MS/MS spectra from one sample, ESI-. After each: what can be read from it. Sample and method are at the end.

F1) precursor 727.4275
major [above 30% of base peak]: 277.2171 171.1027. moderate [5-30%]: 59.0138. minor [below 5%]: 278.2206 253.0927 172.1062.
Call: Fragments with one fitting formula: 171.1027 C9H15O3-, 59.0138 C2H3O2-. Collision energy 27.5.

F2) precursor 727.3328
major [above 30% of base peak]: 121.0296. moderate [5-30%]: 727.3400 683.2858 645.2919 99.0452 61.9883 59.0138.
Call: Best ion formula, uncertain: C39H51O13-. (p = 0.65). Collision energy 27.5.
Fragment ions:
m/z 727.3400 precursor
m/z 645.2919 C34H45O12- (C5H6O lost)
m/z 121.0296 C7H5O2-
m/z 99.0452 C5H7O2-
m/z 59.0138 C2H3O2-

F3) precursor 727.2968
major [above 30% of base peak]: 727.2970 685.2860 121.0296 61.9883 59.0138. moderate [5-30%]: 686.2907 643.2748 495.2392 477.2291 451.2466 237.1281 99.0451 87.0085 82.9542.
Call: Best ion formula, uncertain: C38H47O14-. Collision energy 27.5.

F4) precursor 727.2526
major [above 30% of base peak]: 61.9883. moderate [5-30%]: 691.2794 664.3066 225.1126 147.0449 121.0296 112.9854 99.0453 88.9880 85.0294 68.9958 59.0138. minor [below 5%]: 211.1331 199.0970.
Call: Mass differences fit HCl to 691.2794. Fragments with one fitting formula: 99.0453 C5H7O2-, 85.0294 C4H5O2-, 59.0138 C2H3O2-. Collision energy 27.5.

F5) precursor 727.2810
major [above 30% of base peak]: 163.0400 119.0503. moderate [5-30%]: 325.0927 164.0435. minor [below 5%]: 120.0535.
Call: Best ion formula, uncertain: C34H47O17-. (p = 0.80). Collision energy 27.5.
Fragment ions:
m/z 325.0927 C15H17O8-
m/z 163.0400 C9H7O3-
m/z 119.0503 C8H7O-

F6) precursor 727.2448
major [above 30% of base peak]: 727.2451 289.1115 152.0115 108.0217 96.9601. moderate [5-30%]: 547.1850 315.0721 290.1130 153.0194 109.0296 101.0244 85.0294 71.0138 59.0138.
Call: Ion C33H43O18-, likely [M-H]- of C33H44O18; structure open. (p = 0.77). Collision energy 27.5.
Fragment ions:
m/z 727.2451 precursor
m/z 547.1850 C27H31O12-
m/z 315.0721 C13H15O9-
m/z 153.0194 C7H5O4-
m/z 152.0115 C7H4O4-•
m/z 109.0296 C6H5O2-
m/z 108.0217 C6H4O2-•
m/z 101.0244 C4H5O3-
m/z 85.0294 C4H5O2-
m/z 71.0138 C3H3O2-
m/z 59.0138 C2H3O2-

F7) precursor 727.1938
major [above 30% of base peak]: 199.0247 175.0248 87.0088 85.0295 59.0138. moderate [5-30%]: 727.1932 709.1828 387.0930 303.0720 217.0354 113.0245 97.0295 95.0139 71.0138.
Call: Ion C28H39O22-, likely [M-H]- of C28H40O22; structure open. (p = 0.75). Collision energy 27.5.
Fragment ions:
m/z 727.1932 precursor
m/z 303.0720 C12H15O9-
m/z 217.0354 C8H9O7-
m/z 199.0247 C8H7O6-
m/z 175.0248 C6H7O6-
m/z 113.0245 C5H5O3-
m/z 97.0295 C5H5O2-
m/z 95.0139 C5H3O2-
m/z 87.0088 C3H3O3-
m/z 85.0295 C4H5O2-
m/z 71.0138 C3H3O2-
m/z 59.0138 C2H3O2-

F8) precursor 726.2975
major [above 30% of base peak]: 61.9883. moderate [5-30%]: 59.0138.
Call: Formula candidates: C34H48NO16- (100% of fragment height). Fragments with one fitting formula: 59.0138 C2H3O2-. Collision energy 27.5.

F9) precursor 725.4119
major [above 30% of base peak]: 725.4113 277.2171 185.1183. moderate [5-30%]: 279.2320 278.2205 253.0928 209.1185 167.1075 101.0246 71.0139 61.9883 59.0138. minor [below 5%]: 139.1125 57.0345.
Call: Fragments with one fitting formula: 101.0246 C4H5O3-, 71.0139 C3H3O2-, 59.0138 C2H3O2-. Collision energy 27.5.

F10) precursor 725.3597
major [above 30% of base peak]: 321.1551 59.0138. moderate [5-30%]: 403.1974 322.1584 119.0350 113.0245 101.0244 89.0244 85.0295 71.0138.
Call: Ion C33H57O17-, likely [M+HCOO]- of C32H56O15; structure open. (p = 0.72). Collision energy 27.5.
Fragment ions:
m/z 403.1974 C19H31O9-
m/z 119.0350 C4H7O4-
m/z 113.0245 C5H5O3-
m/z 101.0244 C4H5O3-
m/z 89.0244 C3H5O3-
m/z 85.0295 C4H5O2-
m/z 71.0138 C3H3O2-
m/z 59.0138 C2H3O2-

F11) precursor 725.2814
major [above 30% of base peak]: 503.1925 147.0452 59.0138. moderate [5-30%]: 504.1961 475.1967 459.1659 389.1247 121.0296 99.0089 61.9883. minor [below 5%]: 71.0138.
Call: Best ion formula, uncertain: C38H45O14-. (p = 0.79). Collision energy 27.5.
Fragment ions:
m/z 503.1925 C26H31O10-
m/z 459.1659 C24H27O9-
m/z 389.1247 C20H21O8-
m/z 147.0452 C9H7O2-
m/z 121.0296 C7H5O2-
m/z 99.0089 C4H3O3-
m/z 71.0138 C3H3O2-
m/z 59.0138 C2H3O2-

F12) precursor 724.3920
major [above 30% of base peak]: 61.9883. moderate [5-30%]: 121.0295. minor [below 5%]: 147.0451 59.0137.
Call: Formula candidates: C37H58NO13- (88% of fragment height). Under C37H58NO13-: fragment formulas: 147.0451 C9H7O2-, 121.0295 C7H5O2-, 59.0137 C2H3O2-. Collision energy 27.5.

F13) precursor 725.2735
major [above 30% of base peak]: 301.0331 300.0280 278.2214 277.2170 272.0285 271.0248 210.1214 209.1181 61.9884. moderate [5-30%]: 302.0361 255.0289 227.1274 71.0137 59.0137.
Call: Fragments with one fitting formula: 71.0137 C3H3O2-, 59.0137 C2H3O2-. Collision energy 27.5.

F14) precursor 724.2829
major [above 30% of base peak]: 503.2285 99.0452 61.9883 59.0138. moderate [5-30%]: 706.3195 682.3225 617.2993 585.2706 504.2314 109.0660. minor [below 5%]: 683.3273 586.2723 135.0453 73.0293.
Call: Formula candidates: C34H46NO16- (77% of fragment height). Under C34H46NO16-: main product ions: 617.2993 C33H45O11-, 585.2706 C32H41O10-, 503.2285 C27H35O9-, 135.0453 C8H7O2-, 109.0660 C7H9O-, 99.0452 C5H7O2-, 73.0293 C3H5O2-, 59.0138 C2H3O2-. Collision energy 27.5.

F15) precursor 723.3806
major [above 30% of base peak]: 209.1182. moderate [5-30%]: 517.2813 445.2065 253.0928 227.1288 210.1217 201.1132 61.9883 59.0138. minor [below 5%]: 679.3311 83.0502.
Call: Best ion formula, uncertain: C34H59O16-. (p = 0.75). Collision energy 27.5.
Fragment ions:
m/z 253.0928 C9H17O8-
m/z 227.1288 C12H19O4-
m/z 209.1182 C12H17O3-
m/z 201.1132 C10H17O4-
m/z 83.0502 C5H7O-
m/z 59.0138 C2H3O2-

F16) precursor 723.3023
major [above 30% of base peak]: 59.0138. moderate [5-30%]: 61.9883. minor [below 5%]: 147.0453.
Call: Best ion formula, uncertain: C39H47O13-. (p = 0.72). Collision energy 27.5.
Fragment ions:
m/z 147.0453 C9H7O2-
m/z 59.0138 C2H3O2-

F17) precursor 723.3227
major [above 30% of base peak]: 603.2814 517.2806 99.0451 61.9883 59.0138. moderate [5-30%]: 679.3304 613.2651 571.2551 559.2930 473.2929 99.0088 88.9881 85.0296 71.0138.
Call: Best ion formula, uncertain: C36H51O15-. (p = 0.87). Collision energy 27.5.
Fragment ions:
m/z 613.2651 C33H41O11-
m/z 603.2814 C32H43O11-
m/z 571.2551 C31H39O10-
m/z 559.2930 C31H43O9-
m/z 517.2806 C29H41O8-
m/z 473.2929 C28H41O6-
m/z 99.0451 C5H7O2-
m/z 99.0088 C4H3O3-
m/z 88.9881 C2HO4-
m/z 85.0296 C4H5O2-
m/z 71.0138 C3H3O2-
m/z 59.0138 C2H3O2-

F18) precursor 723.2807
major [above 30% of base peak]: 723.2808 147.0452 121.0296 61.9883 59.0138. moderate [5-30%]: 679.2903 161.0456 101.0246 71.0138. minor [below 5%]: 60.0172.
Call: Fragments with one fitting formula: 101.0246 C4H5O3-, 71.0138 C3H3O2-, 59.0138 C2H3O2-. Collision energy 27.5.

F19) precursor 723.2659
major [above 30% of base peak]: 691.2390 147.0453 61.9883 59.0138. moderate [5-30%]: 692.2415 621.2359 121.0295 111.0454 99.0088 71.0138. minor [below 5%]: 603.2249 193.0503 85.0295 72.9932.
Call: The ion is C38H43O14-. Collision energy 27.5.

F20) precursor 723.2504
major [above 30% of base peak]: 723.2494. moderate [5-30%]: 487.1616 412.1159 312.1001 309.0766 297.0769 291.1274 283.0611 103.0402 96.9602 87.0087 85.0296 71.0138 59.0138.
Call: Best ion formula, uncertain: C34H43O17-. (p = 0.79). Collision energy 27.5.
Fragment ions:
m/z 723.2494 precursor
m/z 487.1616 C25H27O10-
m/z 312.1001 C18H16O5-•
m/z 297.0769 C17H13O5-
m/z 283.0611 C16H11O5-
m/z 103.0402 C4H7O3-
m/z 87.0087 C3H3O3-
m/z 85.0296 C4H5O2-
m/z 71.0138 C3H3O2-
m/z 59.0138 C2H3O2-

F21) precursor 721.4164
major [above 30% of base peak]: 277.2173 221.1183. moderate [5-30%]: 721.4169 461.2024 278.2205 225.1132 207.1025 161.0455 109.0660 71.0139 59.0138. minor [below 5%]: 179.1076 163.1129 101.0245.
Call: Best ion formula, uncertain: C39H61O12-. (p = 0.58). Collision energy 27.5.
Fragment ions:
m/z 721.4169 precursor
m/z 277.2173 C18H29O2-
m/z 225.1132 C12H17O4-
m/z 221.1183 C13H17O3-
m/z 207.1025 C12H15O3-
m/z 179.1076 C11H15O2-
m/z 163.1129 C11H15O-
m/z 161.0455 C6H9O5-
m/z 109.0660 C7H9O-
m/z 101.0245 C4H5O3-
m/z 71.0139 C3H3O2-
m/z 59.0138 C2H3O2-

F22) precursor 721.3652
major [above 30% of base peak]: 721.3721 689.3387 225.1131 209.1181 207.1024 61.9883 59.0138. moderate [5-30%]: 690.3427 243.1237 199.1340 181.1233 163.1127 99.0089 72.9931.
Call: Fragments with one fitting formula: 99.0089 C4H3O3-, 72.9931 C2HO3-, 59.0138 C2H3O2-. Collision energy 27.5.

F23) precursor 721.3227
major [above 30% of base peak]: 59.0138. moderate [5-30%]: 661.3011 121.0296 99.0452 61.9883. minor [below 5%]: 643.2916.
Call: Fragments with one fitting formula: 99.0452 C5H7O2-, 59.0138 C2H3O2-. Collision energy 27.5.

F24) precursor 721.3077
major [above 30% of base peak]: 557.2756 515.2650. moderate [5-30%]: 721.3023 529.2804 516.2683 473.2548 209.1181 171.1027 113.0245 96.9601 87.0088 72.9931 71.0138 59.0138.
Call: Best ion formula, uncertain: C36H49O15-. (p = 0.77). Collision energy 27.5.
Fragment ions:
m/z 721.3023 precursor
m/z 557.2756 C31H41O9-
m/z 529.2804 C30H41O8-
m/z 515.2650 C29H39O8-
m/z 473.2548 C27H37O7-
m/z 209.1181 C12H17O3-
m/z 171.1027 C9H15O3-
m/z 113.0245 C5H5O3-
m/z 87.0088 C3H3O3-
m/z 72.9931 C2HO3-
m/z 71.0138 C3H3O2-
m/z 59.0138 C2H3O2-

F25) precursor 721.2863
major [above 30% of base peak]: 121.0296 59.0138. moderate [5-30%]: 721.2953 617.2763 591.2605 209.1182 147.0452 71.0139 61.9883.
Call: Ion C39H45O13-, likely [M-H]- of C39H46O13; structure open. (p = 0.75). Collision energy 27.5.
Fragment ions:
m/z 721.2953 precursor
m/z 617.2763 C36H41O9-
m/z 591.2605 C34H39O9-
m/z 209.1182 C12H17O3-
m/z 147.0452 C9H7O2-
m/z 121.0296 C7H5O2-
m/z 71.0139 C3H3O2-
m/z 59.0138 C2H3O2-

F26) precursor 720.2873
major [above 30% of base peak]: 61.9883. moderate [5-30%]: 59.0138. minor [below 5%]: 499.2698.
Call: Formula candidates: C35H46NO15- (95% of fragment height). Under C35H46NO15-: peaks explained: 499.2698 C29H39O7-, 59.0138 C2H3O2-. Collision energy 27.5.

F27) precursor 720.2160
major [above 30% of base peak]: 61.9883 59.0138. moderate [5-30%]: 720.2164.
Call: Formula candidates: C33H38NO17- (89% of fragment height). Fragments with one fitting formula: 59.0138 C2H3O2-. Collision energy 27.5.

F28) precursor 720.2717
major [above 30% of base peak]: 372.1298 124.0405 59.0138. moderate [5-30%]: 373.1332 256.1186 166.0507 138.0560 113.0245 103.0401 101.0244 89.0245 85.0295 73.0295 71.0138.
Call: Fragments with one fitting formula: 138.0560 C7H8NO2-, 124.0405 C6H6NO2-, 113.0245 C5H5O3-, 103.0401 C4H7O3-, 101.0244 C4H5O3-, 89.0245 C3H5O3-, 85.0295 C4H5O2-, 73.0295 C3H5O2-, 71.0138 C3H3O2-, 59.0138 C2H3O2-. Collision energy 27.5.

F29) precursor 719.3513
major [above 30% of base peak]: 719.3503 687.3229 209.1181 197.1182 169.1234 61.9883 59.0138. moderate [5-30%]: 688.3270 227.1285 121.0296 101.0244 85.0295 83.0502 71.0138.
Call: Best ion formula, uncertain: C34H55O16-. (p = 0.59). Collision energy 27.5.
Fragment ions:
m/z 719.3503 precursor
m/z 209.1181 C12H17O3-
m/z 197.1182 C11H17O3-
m/z 169.1234 C10H17O2-
m/z 121.0296 C7H5O2-
m/z 101.0244 C4H5O3-
m/z 85.0295 C4H5O2-
m/z 83.0502 C5H7O-
m/z 71.0138 C3H3O2-
m/z 59.0138 C2H3O2-

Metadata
Study organism: Melia azedarach
MS platform: Q Exactive
Study: Reference metabolome of Melia azedarach, several tissues, redundant spectra removed
